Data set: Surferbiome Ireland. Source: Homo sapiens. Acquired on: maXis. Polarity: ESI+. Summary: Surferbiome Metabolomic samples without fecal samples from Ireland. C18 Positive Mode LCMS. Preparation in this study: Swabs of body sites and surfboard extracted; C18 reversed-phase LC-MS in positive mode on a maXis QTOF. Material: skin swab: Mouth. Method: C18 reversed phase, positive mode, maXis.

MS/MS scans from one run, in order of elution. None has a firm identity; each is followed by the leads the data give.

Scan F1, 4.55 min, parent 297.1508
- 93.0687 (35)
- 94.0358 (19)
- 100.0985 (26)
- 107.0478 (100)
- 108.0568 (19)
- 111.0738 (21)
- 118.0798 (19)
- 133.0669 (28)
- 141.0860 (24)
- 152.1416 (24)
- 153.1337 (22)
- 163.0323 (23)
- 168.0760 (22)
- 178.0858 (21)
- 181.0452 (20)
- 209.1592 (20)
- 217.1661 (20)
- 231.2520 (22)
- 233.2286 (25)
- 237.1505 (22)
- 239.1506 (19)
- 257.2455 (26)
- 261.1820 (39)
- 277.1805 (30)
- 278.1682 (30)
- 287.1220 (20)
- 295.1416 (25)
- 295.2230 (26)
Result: Ion formula probably C19H21O3+. A better scan would help confirm this. Some main peaks are unassigned, so the spectrum may be mixed.

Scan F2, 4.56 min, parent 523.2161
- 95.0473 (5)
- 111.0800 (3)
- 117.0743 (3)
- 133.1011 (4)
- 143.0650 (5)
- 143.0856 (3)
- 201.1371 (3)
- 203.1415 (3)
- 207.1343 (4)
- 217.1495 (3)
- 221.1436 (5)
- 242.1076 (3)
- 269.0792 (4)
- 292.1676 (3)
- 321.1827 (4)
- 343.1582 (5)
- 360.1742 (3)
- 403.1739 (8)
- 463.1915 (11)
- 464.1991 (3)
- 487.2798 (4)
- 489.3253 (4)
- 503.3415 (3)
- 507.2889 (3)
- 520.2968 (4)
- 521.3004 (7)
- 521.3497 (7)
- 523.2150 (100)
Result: Ion formula probably C24H36NaO11+.

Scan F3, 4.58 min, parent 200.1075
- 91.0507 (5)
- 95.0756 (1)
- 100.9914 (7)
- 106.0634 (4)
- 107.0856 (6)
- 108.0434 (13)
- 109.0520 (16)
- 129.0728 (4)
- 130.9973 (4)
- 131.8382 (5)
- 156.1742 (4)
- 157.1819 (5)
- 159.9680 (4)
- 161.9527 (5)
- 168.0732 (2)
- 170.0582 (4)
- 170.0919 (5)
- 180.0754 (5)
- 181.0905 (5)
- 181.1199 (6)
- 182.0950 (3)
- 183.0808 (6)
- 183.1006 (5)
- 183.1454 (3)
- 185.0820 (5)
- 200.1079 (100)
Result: [M+H]+ of C13H13NO; a weak lead is p-(p-Toluidino)phenol, Cc1ccc(Nc2ccc(O)cc2)cc1 or something close to it.

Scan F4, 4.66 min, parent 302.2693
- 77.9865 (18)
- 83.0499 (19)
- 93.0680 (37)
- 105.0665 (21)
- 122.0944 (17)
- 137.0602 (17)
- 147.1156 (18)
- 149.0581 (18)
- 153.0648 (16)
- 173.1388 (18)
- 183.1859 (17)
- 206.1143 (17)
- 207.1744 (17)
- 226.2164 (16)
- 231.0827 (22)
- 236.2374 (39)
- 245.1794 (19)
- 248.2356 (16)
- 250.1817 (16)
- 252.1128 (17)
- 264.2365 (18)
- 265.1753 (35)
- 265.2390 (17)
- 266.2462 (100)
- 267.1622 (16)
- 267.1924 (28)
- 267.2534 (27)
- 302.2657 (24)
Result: Ion formula probably C17H36NO3+. Some main peaks are unassigned, so the spectrum may be mixed.

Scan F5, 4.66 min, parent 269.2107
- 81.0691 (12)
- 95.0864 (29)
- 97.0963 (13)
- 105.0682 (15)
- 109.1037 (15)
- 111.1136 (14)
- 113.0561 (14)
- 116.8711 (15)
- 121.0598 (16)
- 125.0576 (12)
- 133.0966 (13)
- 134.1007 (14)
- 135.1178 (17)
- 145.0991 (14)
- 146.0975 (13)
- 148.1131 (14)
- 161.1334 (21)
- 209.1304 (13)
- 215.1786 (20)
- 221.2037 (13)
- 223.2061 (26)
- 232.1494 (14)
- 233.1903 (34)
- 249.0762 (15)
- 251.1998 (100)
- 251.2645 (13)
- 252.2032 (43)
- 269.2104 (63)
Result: Ion formula probably C16H29O3+. Some main peaks are unassigned, so the spectrum may be mixed.

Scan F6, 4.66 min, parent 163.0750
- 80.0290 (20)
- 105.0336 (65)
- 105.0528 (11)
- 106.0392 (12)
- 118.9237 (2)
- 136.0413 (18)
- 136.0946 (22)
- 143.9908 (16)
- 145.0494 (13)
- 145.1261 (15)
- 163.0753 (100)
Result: Composition C10H11O2+; not identified further. A better scan would help confirm this.

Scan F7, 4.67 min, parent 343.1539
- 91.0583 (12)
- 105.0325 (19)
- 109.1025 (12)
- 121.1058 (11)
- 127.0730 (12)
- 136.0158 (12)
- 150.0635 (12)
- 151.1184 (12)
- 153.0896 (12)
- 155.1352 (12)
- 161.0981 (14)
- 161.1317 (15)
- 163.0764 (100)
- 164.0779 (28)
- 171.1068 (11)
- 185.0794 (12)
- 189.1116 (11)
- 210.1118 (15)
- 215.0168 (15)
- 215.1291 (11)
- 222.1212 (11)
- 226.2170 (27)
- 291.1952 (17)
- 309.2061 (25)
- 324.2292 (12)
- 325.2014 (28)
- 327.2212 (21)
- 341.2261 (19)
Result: Ion formula probably C20H23O5+. Some main peaks are unassigned, so the spectrum may be mixed.

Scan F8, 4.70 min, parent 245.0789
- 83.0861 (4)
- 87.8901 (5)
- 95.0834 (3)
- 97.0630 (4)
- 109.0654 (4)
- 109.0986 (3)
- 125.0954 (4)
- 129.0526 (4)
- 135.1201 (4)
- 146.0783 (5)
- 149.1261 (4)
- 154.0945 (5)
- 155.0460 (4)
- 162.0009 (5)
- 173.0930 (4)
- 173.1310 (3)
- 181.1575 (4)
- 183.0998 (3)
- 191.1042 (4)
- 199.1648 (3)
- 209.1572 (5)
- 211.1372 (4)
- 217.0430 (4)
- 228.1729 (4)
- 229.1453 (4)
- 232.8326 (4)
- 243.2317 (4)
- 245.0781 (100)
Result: Ion formula probably C12H14NaO4+.

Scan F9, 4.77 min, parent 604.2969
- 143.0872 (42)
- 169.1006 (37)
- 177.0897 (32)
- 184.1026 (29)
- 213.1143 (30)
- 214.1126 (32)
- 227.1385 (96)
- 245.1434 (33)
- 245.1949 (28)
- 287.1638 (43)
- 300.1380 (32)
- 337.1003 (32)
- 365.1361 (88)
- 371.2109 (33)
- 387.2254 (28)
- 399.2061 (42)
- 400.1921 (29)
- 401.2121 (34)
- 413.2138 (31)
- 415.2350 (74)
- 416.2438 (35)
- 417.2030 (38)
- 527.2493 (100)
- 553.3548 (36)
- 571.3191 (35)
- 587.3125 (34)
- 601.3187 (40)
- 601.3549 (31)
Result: Ion formula probably C28H46NO13+. This ion alone may not settle the call.

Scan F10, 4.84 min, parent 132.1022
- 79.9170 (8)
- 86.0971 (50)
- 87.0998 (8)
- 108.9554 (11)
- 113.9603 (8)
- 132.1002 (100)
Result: Mass differences fit CH2O2 to 86.0971. Fragments with one fitting formula: 86.0971 C5H12N+. Commonly read as 86.0971 (leucine or isoleucine immonium), though other structures fit. Formula candidates: C6H14NO2+ 0.19. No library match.

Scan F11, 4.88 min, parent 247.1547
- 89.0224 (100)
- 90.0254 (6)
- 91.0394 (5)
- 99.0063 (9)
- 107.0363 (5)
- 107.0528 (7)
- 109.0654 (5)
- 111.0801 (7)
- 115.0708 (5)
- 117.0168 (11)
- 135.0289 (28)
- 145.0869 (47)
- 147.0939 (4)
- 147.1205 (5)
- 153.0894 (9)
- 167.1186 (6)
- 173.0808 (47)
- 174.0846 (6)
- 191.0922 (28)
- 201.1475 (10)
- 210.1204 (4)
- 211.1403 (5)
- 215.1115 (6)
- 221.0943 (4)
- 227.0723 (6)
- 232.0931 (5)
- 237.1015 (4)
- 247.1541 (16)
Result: [M+H]+ of C12H22O5, probably dibutyl (s)-malate, CCCCOC(=O)CC(O)C(=O)OCCCC. Confidence 0.71.
Peak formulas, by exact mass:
- 247.1541 C12H23O5+ (precursor)
- 201.1475 C11H21O3+
- 191.0922 C8H15O5+
- 173.0808 C8H13O4+
- 145.0869 C7H13O3+
- 135.0289 C4H7O5+
- 111.0801 C7H11O+
- 109.0654 C7H9O+
- 91.0394 C3H7O3+
- 89.0224 C3H5O3+
Ranked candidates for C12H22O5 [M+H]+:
- dibutyl (s)-malate, CCCCOC(=O)CC(O)C(=O)OCCCC, p=71%
- none of these, p=29%

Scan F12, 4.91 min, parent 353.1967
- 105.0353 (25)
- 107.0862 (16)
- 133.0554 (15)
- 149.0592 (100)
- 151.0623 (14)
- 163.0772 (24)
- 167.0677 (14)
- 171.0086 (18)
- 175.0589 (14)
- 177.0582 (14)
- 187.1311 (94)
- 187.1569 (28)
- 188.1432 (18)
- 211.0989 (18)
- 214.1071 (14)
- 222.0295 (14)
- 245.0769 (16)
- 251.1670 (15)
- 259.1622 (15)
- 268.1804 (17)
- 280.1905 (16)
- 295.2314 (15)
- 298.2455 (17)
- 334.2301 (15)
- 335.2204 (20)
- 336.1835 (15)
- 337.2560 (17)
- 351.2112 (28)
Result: Ion formula probably C19H29O6+. This ion alone may not settle the call. Some main peaks are unassigned, so the spectrum may be mixed.

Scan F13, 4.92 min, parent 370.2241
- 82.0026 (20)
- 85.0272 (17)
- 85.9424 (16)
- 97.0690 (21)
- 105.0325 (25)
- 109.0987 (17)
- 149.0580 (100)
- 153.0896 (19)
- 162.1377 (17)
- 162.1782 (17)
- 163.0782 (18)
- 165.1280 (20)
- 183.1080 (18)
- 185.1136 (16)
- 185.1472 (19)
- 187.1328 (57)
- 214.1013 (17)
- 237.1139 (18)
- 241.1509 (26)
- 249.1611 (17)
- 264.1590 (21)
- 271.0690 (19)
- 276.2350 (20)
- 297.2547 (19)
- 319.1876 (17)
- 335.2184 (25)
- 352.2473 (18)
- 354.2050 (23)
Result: Ion formula probably C19H32NO6+. This ion alone may not settle the call. Some main peaks are unassigned, so the spectrum may be mixed.

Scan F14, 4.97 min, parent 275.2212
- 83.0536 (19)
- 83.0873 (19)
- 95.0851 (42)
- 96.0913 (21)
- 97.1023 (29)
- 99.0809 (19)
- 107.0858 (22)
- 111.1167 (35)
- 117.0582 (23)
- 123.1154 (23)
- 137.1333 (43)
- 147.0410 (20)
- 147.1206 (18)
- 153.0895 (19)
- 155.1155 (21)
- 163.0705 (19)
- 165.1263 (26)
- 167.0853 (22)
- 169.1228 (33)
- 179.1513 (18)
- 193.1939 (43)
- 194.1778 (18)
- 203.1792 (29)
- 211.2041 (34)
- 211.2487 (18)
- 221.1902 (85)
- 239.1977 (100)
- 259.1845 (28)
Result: Ion formula probably C15H31O4+.

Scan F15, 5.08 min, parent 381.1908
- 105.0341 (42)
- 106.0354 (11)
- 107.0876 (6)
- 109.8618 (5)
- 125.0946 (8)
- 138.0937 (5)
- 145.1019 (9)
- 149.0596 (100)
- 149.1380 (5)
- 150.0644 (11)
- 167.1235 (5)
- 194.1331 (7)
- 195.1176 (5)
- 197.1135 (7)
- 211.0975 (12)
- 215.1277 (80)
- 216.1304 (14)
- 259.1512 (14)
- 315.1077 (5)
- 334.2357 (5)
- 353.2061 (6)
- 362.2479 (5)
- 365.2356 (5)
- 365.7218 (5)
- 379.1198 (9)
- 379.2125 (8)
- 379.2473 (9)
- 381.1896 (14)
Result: Ion formula probably C20H29O7+. Confidence 0.54.
Peak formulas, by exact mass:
- 381.1896 C20H29O7+ (precursor)
- 215.1277 C11H19O4+
- 211.0975 C11H15O4+
- 195.1176 C15H15+
- 149.0596 C9H9O2+
- 145.1019 C11H13+
- 105.0341 C7H5O+

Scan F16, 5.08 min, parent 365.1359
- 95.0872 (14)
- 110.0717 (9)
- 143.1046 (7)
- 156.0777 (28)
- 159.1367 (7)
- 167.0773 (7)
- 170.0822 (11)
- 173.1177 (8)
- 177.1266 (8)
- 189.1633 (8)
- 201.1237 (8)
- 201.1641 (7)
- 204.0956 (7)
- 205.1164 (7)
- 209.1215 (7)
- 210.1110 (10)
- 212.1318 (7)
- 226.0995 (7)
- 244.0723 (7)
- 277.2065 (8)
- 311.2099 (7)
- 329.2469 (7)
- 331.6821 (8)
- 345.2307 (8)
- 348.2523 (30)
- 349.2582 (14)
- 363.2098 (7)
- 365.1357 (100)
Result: Ion formula probably C20H22NaO5+. This ion alone may not settle the call.

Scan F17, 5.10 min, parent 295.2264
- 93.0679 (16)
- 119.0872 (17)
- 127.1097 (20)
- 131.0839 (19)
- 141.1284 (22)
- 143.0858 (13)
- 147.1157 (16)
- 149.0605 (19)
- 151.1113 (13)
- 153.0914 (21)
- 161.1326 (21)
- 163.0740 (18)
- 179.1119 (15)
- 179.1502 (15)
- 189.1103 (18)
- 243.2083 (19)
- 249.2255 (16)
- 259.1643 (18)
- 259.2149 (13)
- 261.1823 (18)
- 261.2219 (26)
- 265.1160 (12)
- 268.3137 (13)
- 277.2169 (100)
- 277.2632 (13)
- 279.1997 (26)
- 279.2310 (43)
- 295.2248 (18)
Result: Composition C18H31O3+; not identified further.

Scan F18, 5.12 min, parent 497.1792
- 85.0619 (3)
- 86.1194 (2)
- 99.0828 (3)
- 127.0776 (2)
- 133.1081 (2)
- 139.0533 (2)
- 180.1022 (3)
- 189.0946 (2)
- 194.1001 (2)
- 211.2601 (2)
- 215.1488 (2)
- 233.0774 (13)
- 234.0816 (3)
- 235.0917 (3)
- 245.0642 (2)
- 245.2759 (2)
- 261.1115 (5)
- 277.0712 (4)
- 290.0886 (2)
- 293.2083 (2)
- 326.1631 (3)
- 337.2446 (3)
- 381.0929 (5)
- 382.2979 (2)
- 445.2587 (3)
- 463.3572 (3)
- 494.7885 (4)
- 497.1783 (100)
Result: Ion formula probably C25H30NaO9+.

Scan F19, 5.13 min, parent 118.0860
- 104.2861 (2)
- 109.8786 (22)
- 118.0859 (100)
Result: Ion formula probably C5H12NO2+. A better scan would help confirm this.
